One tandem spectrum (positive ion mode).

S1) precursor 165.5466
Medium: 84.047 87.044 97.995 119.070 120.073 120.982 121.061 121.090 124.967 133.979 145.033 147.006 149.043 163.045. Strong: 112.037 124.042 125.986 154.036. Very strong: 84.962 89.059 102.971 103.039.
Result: Formula: undetermined. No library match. RT 32 s.

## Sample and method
Organism or sample type: Homo sapiens
MS platform: maXis
Preparation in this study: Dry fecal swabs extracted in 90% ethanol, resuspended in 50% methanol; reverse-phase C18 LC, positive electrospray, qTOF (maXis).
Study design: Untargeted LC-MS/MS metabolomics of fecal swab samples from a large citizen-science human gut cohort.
Material: feces
Clinical group: unhealthy (not otherwise specified)
Extract: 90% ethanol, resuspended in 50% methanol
Project: AmericanGut3K dataset
